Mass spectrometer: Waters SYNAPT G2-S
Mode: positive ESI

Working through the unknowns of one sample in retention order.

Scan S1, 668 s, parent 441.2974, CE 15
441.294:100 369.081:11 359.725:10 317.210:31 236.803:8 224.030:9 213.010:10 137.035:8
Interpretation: The ion is C26H42NaO4+. Another ion of the same compound would help confirm this.

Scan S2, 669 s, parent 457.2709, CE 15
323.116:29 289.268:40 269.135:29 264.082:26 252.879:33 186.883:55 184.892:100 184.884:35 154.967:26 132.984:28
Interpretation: The ion is C26H42KO4+. Another ion of the same compound would help confirm this. Much of the strong signal is not assigned to this ion.

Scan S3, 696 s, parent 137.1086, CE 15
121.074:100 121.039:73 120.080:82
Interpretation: Tentative composition C8H13N2+. This scan alone may not settle the call. The spectrum may be mixed.

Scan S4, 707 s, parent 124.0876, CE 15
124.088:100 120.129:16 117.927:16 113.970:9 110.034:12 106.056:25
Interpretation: Tentative composition C6H10N3+. This scan alone may not settle the call.

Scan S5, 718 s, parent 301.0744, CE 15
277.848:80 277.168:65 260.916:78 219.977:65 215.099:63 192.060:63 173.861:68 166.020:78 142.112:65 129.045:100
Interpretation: The ion is C18H15NaOP+. Another ion of the same compound would help confirm this. Much of the strong signal is not assigned to this ion. The spectrum may be mixed.

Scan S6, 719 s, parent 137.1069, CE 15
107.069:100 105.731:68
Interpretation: Tentative composition C8H13N2+. This scan alone may not settle the call. Much of the strong signal is not assigned to this ion. The spectrum may be mixed.

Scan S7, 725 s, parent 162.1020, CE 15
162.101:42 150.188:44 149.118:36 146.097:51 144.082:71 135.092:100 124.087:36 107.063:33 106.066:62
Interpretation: Tentative composition C9H12N3+. This scan alone may not settle the call. The spectrum may be mixed.

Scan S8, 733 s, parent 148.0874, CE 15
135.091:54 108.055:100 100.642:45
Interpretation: C8H10N3+; most likely C8H9N3 as [M+H]+. No structure assigned. This scan alone may not settle the call. The spectrum may be mixed.
Chance of each structure for C8H9N3 [M+H]+: c1cc2c(cn1)[nH]n2C1CC1 (0.07); 6-methylidene-7,8-dihydro-5H-pyrido[2,3-b]pyrazine, C=C1CCc2nccnc2N1 (0.06); 2-(3-methylideneazetidin-1-yl)pyrimidine, C=C1CN(c2ncccn2)C1 (0.04); not listed (0.83)
Peaks: 108.055 = C5H6N3+ (loss of C3H4)

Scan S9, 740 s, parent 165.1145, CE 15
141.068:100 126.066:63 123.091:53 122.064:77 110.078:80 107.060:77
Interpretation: The ion is C8H13N4+. This scan alone may not settle the call. Much of the strong signal is not assigned to this ion. The spectrum may be mixed.

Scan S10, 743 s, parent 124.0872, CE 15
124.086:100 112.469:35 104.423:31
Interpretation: Tentative composition C6H10N3+. This scan alone may not settle the call.

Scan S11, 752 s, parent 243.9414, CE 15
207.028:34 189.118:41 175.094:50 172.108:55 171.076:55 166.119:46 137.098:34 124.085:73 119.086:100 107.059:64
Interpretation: Unknown. The spectrum may be mixed.

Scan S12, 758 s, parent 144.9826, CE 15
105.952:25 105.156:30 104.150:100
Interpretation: Tentative composition C5H2N2NaS+. This scan alone may not settle the call. Much of the strong signal is not assigned to this ion.

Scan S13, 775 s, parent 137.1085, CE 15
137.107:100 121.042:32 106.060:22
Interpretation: The ion is C8H13N2+. This scan alone may not settle the call. The spectrum may be mixed.

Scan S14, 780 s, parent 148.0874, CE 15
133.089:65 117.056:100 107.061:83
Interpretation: Tentative composition C8H10N3+. This scan alone may not settle the call. The spectrum may be mixed.

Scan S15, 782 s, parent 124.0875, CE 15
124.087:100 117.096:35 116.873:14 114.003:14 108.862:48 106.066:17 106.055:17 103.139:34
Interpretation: Tentative composition C6H10N3+. This scan alone may not settle the call. Much of the strong signal is not assigned to this ion.

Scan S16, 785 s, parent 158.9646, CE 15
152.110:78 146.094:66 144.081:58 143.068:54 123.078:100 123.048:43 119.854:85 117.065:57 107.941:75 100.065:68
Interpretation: Not annotated.

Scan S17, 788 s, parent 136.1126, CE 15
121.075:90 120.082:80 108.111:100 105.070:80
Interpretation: Tentative composition C9H14N+. Much of the strong signal is not assigned to this ion. The spectrum may be mixed.

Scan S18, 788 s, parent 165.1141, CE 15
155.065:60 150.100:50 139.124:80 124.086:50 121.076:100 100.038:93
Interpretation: Tentative composition C8H13N4+. This scan alone may not settle the call. Much of the strong signal is not assigned to this ion. The spectrum may be mixed.

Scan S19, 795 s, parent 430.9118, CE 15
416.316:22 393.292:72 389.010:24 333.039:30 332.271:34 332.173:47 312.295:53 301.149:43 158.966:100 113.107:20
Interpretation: Reads as salt cluster ion (C6O6F9Na4+). This scan alone may not settle the call.

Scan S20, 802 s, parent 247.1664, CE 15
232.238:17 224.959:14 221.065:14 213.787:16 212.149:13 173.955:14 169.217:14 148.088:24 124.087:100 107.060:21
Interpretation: The ion is C12H19N6+. This scan alone may not settle the call. Much of the strong signal is not assigned to this ion.

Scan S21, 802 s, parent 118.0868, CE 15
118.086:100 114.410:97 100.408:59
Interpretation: Tentative composition C5H12NO2+. This scan alone may not settle the call. Much of the strong signal is not assigned to this ion.

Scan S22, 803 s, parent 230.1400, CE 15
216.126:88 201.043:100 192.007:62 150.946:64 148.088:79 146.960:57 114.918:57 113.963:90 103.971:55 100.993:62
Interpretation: Tentative composition C12H16N5+. Another ion of the same compound would help confirm this. Much of the strong signal is not assigned to this ion.

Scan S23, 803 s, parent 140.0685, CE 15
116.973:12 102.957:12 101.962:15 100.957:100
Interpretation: Likely inorganic or metal-containing ion. The spectrum may be mixed.

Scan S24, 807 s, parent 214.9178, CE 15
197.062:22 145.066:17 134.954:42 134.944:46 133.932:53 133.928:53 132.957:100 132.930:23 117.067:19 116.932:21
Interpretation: Likely inorganic or metal-containing ion. This scan alone may not settle the call.

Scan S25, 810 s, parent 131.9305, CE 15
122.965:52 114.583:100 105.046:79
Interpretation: Likely inorganic or metal-containing ion. This scan alone may not settle the call.

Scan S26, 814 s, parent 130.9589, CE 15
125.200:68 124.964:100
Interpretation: Likely inorganic or metal-containing ion. This scan alone may not settle the call. The spectrum may be mixed.

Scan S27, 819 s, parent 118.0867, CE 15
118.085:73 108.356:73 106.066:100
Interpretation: Tentative composition C5H12NO2+. This scan alone may not settle the call. Much of the strong signal is not assigned to this ion. The spectrum may be mixed.

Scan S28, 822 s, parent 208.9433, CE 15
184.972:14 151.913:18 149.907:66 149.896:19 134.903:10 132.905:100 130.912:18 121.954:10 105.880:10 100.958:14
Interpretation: Likely inorganic or metal-containing ion. This scan alone may not settle the call. The spectrum may be mixed.

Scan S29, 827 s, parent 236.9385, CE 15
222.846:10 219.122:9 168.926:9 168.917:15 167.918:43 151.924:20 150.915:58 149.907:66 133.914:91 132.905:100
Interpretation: Likely inorganic or metal-containing ion.

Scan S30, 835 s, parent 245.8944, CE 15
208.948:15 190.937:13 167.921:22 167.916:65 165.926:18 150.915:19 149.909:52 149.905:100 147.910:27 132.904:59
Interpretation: Likely inorganic or metal-containing ion.

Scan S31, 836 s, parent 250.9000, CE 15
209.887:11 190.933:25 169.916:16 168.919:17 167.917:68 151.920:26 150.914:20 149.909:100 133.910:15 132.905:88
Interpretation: Likely inorganic or metal-containing ion. The spectrum may be mixed.

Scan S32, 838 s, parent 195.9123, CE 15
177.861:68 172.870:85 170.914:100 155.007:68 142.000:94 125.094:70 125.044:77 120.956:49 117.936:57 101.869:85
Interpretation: Likely inorganic or metal-containing ion. This scan alone may not settle the call.

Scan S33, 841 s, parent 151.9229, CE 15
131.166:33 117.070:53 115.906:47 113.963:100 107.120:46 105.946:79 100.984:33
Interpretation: Likely inorganic or metal-containing ion. This scan alone may not settle the call.

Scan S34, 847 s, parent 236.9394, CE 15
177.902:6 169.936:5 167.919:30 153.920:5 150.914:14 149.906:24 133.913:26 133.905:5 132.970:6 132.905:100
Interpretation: Likely inorganic or metal-containing ion.
